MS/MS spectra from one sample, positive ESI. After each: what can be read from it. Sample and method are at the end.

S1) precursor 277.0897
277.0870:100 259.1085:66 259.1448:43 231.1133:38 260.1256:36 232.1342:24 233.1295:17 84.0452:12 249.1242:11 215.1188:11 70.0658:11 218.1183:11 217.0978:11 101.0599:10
Low-mass fragments fit 101.0599 C5H9O2+, 70.0658 C4H8N+. No confident formula. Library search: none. Eluted at 0.6 min.

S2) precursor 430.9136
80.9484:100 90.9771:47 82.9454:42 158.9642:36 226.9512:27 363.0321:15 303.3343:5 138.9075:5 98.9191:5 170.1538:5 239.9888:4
Reads as inorganic or metal-containing ion. Estimated probability 0.80. Eluted at 0.6 min.

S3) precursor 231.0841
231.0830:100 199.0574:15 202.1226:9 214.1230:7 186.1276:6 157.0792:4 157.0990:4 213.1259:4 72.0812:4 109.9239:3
Neutral losses: CH4O to 199.0574. Low-mass fragments fit 72.0812 C4H10N+. No confident formula. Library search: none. Eluted at 0.7 min.

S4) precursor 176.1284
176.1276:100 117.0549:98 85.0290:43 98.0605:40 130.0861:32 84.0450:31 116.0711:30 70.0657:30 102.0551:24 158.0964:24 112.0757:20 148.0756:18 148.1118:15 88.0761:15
The ion is C8H18NO3+. A better scan would help confirm this. Estimated probability 0.98. Eluted at 0.6 min.
Chance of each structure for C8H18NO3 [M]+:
  0.42 [(2R)-2-hydroxy-4-methoxy-4-oxobutyl]-trimethylazanium, COC(=O)CC(O)C[N+](C)(C)C
  0.58 none of these
Peaks:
  m/z 70.0657 C4H8N+
  m/z 84.0450 C4H6NO+ (C4H12O2 lost)
  m/z 85.0290 C4H5O2+ (C4H13NO lost)
  m/z 88.0761 C4H10NO+ (C4H8O2 lost)
  m/z 98.0605 C5H8NO+ (C3H10O2 lost)
  m/z 102.0551 C4H8NO2+ (C4H10O lost)
  m/z 112.0757 C6H10NO+ (C2H8O2 lost)
  m/z 116.0711 C5H10NO2+ (C3H8O lost)
  m/z 117.0549 C5H9O3+ (C3H9N lost)
  m/z 130.0861 C6H12NO2+ (C2H6O lost)
  m/z 176.1276 C8H18NO3+ (precursor)

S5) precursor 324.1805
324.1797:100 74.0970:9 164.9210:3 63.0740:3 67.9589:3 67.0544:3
Best ion formula, uncertain: C17H26NO5+. Estimated probability 0.52. Eluted at 0.7 min.
Peaks:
  m/z 67.0544 C5H7+
  m/z 74.0970 C4H12N+
  m/z 324.1797 C17H26NO5+ (precursor)

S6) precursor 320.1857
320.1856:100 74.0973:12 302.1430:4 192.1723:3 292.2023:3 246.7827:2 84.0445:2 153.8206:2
Best ion formula, uncertain: C18H26NO4+. Eluted at 0.7 min.

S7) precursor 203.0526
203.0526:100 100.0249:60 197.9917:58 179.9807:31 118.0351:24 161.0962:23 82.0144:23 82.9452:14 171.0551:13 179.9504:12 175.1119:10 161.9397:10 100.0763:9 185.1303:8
No confident formula. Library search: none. Eluted at 0.6 min.

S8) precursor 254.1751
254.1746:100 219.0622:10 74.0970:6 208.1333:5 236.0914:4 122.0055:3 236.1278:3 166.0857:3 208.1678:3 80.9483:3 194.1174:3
The ion is C14H24NO3+. A better scan would help confirm this. Eluted at 0.7 min.

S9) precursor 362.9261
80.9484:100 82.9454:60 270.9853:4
Reads as inorganic or metal-containing ion. A better scan would help confirm this. Estimated probability 0.78. Eluted at 0.6 min.

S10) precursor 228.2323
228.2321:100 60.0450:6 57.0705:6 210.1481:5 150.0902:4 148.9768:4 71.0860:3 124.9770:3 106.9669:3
Tentatively Tetradecanamide, CCCCCCCCCCCCCC(N)=O or a related isomer (C14H29NO, [M+H]+). Eluted at 0.7 min.

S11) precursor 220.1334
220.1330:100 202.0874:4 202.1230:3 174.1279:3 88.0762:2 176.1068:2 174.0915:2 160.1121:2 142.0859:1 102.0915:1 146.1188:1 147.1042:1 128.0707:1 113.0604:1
Likely formula C13H17NO2 ([M+H]+, ion C13H18NO2+). Estimated probability 0.72. Eluted at 0.7 min.
Peaks:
  m/z 88.0762 C4H10NO+
  m/z 102.0915 C5H12NO+
  m/z 113.0604 C6H9O2+
  m/z 128.0707 C6H10NO2+ (C7H8 lost)
  m/z 142.0859 C7H12NO2+ (C6H6 lost)
  m/z 147.1042 C10H13N+•
  m/z 160.1121 C11H14N+ (C2H4O2 lost)
  m/z 174.0915 C11H12NO+ (C2H6O lost)
  m/z 174.1279 C12H16N+ (CH2O2 lost)
  m/z 176.1068 C11H14NO+ (C2H4O lost)
  m/z 202.1230 C13H16NO+ (H2O lost)
  m/z 220.1330 C13H18NO2+ (precursor)

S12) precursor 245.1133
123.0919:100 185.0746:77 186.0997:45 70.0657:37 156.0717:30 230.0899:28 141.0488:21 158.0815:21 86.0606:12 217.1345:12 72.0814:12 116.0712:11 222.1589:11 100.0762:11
Best ion formula, uncertain: C10H17N2O5+. Class: Carboxylic acids and derivatives. Estimated probability 0.58. Eluted at 0.6 min.
Peaks:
  m/z 70.0657 C4H8N+
  m/z 72.0814 C4H10N+
  m/z 86.0606 C4H8NO+
  m/z 100.0762 C5H10NO+
  m/z 116.0712 C5H10NO2+
  m/z 123.0919 C7H11N2+
  m/z 158.0815 C7H12NO3+ (C3H5NO2 lost)
  m/z 230.0899 C9H14N2O5+•

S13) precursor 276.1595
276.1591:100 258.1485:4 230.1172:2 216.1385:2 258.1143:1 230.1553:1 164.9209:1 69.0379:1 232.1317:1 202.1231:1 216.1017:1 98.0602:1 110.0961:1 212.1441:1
The ion is C16H22NO3+. Eluted at 0.7 min.

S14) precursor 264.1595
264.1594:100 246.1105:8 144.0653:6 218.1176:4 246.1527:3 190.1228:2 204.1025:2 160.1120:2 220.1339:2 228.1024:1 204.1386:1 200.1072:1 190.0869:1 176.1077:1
The ion is C15H22NO3+. Estimated probability 0.95. Eluted at 0.7 min.
Peaks:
  m/z 144.0653 C6H10NO3+
  m/z 160.1120 C11H14N+
  m/z 176.1077 C11H14NO+ (C4H8O2 lost)
  m/z 190.0869 C11H12NO2+ (C4H10O lost)
  m/z 190.1228 C12H16NO+ (C3H6O2 lost)
  m/z 200.1072 C13H14NO+ (C2H8O2 lost)
  m/z 204.1025 C12H14NO2+ (C3H8O lost)
  m/z 204.1386 C13H18NO+ (C2H4O2 lost)
  m/z 218.1176 C13H16NO2+ (C2H6O lost)
  m/z 220.1339 C13H18NO2+ (C2H4O lost)
  m/z 264.1594 C15H22NO3+ (precursor)

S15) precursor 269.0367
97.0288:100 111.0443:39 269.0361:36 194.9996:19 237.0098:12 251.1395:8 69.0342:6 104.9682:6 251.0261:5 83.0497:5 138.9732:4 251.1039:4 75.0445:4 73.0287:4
Low-mass fragments fit 69.0342 C4H5O+. Tentative formulas, best first: C16H10ClO2+ (score 0.19, explains 55%). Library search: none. Eluted at 0.6 min.

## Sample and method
Source given for the study: environmental samples
Instrument: Q Exactive HF
Study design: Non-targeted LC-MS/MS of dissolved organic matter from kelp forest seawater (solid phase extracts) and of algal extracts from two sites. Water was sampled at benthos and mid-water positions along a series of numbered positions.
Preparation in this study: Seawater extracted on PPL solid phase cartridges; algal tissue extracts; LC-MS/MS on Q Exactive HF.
Sample: setting: kelp forest site 2; material: seawater dissolved organic matter; water position: Benthos; extract: PPL solid phase extraction
Dataset: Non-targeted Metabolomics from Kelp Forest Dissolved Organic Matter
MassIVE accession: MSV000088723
